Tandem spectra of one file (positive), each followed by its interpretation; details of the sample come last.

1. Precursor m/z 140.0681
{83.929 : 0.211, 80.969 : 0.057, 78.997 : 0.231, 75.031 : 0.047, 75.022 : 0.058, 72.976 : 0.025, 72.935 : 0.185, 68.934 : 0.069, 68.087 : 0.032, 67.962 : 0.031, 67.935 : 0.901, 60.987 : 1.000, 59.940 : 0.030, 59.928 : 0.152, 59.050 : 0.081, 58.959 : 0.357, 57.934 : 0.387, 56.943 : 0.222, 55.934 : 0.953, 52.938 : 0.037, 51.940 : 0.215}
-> Likely inorganic or metal-containing ion. (p = 0.80). RT = 4.5 min

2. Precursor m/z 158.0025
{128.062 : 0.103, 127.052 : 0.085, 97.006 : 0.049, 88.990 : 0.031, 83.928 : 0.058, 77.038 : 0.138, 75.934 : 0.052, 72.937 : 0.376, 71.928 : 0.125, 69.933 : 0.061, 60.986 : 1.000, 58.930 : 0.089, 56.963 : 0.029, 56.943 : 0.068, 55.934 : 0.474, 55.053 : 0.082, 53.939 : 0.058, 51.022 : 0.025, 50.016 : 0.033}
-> Likely inorganic or metal-containing ion. (p = 0.80). RT = 4.1 min

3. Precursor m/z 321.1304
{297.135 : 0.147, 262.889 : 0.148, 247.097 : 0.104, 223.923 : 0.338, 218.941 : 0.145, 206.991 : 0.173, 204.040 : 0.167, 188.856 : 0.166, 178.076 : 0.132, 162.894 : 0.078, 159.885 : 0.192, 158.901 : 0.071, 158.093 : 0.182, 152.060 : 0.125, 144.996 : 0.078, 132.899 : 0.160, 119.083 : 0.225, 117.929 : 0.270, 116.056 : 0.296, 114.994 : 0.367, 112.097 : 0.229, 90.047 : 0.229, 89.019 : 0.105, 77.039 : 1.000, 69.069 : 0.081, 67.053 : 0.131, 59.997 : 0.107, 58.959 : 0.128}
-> Ion formula probably C15H22NaO6+. RT = 4.4 min

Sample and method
Listed for the study as a whole: bacterial community associated with wheatgrass, Agropyron cristatum
Acquired on: Agilent iFunnel 6550 Q-ToF LC/MS System
Study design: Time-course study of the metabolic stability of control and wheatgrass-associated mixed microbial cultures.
This injection: material: mixed microbial culture
Study: Metabolic output from Wheatgrass Mixed Microbial Culture
Keywords: stability, MMC
